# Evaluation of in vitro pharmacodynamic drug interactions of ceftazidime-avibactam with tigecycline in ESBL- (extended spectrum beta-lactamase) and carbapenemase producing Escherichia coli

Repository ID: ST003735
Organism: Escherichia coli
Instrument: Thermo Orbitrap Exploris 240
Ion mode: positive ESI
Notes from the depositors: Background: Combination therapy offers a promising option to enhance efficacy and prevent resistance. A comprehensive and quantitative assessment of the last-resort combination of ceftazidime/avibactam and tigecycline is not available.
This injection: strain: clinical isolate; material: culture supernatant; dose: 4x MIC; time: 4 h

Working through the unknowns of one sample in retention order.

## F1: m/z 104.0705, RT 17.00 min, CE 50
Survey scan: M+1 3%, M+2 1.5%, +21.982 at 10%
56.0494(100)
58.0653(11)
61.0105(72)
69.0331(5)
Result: Likely formula C4H9NO2 ([M+H]+, ion C4H10NO2+).
Peak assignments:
  69.0331 C4H5O+ loss of H2O + NH3
  58.0653 C3H8N+ loss of CH2O2
  56.0494 C3H6N+ loss of CH4O2
Chance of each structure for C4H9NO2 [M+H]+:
  (3-aminooxetan-3-yl)methanol, NC1(CO)COC1 (11%)
  something else (89%)

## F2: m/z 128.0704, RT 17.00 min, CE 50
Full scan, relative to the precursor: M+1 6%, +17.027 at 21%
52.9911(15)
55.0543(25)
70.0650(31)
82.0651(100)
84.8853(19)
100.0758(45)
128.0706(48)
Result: Likely formula C6H9NO2 ([M+H]+, ion C6H10NO2+). A better scan would help confirm this.
Peak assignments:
  128.0706 C6H10NO2+ precursor
  100.0758 C5H10NO+ loss of CO
  82.0651 C5H8N+ loss of CH2O2
  70.0650 C4H8N+ loss of C2H2O2
  55.0543 C4H7+ loss of C2H3NO2

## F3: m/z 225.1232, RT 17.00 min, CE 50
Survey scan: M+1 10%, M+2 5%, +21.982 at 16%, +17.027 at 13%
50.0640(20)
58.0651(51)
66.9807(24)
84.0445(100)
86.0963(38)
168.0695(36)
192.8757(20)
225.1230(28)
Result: Ion formula C11H17N2O3+; adduct and structure open. A better scan would help confirm this.
Peak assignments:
  225.1230 C11H17N2O3+ precursor
  86.0963 C5H12N+
  84.0445 C4H6NO+
  58.0651 C3H8N+

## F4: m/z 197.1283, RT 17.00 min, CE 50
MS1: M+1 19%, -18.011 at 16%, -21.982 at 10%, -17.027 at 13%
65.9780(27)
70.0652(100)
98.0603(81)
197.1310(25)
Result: Likely formula C10H16N2O2 ([M+H]+, ion C10H17N2O2+).
Peak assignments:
  98.0603 C5H8NO+ loss of C5H9NO
  70.0652 C4H8N+

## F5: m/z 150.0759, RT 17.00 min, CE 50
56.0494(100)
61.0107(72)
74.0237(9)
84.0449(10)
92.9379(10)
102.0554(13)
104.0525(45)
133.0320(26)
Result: Likely formula C5H11NO4 ([M+H]+, ion C5H12NO4+). Some main peaks are unassigned, so the spectrum may be mixed. The spectrum may be mixed.

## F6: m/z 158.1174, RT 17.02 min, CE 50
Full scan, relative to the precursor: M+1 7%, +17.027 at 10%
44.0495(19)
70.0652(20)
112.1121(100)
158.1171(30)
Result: Likely formula C8H15NO2 ([M+H]+, ion C8H16NO2+).
Peak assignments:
  158.1171 C8H16NO2+ precursor
  112.1121 C7H14N+ loss of CH2O2
  70.0652 C4H8N+ loss of C4H8O2
  44.0495 C2H6N+

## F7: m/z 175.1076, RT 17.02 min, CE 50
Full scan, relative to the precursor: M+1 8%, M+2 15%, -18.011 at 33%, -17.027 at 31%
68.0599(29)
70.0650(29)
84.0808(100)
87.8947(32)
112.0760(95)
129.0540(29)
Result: Likely formula C7H14N2O3 ([M+H]+, ion C7H15N2O3+). Likely class: Carboxylic acids and derivatives.
Peak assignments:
  129.0540 C6H9O3+ loss of CH6N2
  112.0760 C6H10NO+ loss of CH5NO2
  84.0808 C5H10N+ loss of C2H5NO3
  70.0650 C4H8N+

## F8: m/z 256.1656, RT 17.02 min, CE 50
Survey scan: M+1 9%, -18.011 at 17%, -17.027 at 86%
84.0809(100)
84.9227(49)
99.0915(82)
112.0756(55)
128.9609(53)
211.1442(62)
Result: Ion formula probably C12H22N3O3+.
Peak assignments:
  211.1442 C11H19N2O2+ loss of CH3NO
  112.0756 C6H10NO+
  99.0915 C5H11N2+
  84.0809 C5H10N+

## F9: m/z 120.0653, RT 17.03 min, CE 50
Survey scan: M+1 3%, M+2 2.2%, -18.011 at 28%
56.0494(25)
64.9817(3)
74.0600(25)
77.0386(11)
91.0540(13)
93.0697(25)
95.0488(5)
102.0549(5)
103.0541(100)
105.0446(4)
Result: Ion formula C4H10NO3+; adduct and structure open.

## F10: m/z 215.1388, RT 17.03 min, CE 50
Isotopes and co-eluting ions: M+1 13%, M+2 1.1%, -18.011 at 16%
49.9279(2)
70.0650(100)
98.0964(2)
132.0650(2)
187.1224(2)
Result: Likely formula C10H18N2O3 ([M+H]+, ion C10H19N2O3+).
Peak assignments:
  70.0650 C4H8N+
Chance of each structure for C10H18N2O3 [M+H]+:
  H-Pro-Val-OH, CC(C)C(NC(=O)C1CCCN1)C(=O)O (23%)
  Valylproline, CC(C)C(N)C(=O)N1CCCC1C(=O)O (3%)
  something else (74%)

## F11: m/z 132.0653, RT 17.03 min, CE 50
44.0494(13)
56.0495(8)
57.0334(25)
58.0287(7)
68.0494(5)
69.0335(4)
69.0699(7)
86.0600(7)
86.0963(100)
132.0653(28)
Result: Ion formula C5H10NO3+; adduct and structure open. Some main peaks are unassigned, so the spectrum may be mixed. The spectrum may be mixed.

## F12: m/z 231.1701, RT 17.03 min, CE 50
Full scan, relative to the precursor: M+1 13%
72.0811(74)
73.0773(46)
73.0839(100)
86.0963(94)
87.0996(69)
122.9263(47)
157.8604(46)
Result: Ion formula C11H23N2O3+; adduct and structure open. A better scan would help confirm this. Some main peaks are unassigned, so the spectrum may be mixed.

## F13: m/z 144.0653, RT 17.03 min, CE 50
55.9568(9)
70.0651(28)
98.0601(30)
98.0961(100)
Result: Ion formula probably C6H10NO3+. Some main peaks are unassigned, so the spectrum may be mixed. The spectrum may be mixed.

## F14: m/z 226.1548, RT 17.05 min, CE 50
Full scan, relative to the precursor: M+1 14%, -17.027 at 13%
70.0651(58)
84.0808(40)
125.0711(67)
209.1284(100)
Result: Likely formula C11H19N3O2 ([M+H]+, ion C11H20N3O2+). Likely class: Carboxylic acids and derivatives.
Peak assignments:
  209.1284 C11H17N2O2+ loss of NH3
  125.0711 C6H9N2O+
  84.0808 C5H10N+
  70.0651 C4H8N+
Chance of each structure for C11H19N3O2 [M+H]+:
  NCCCCC1NC(=O)C2CCCN2C1=O (30%)
  something else (70%)

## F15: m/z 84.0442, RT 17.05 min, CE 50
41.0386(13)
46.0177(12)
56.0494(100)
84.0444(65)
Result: Likely formula C4H5NO ([M+H]+, ion C4H6NO+). The spectrum may be mixed.
Peak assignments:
  84.0444 C4H6NO+ precursor
  56.0494 C3H6N+ loss of CO
  41.0386 C3H5+ loss of HNCO
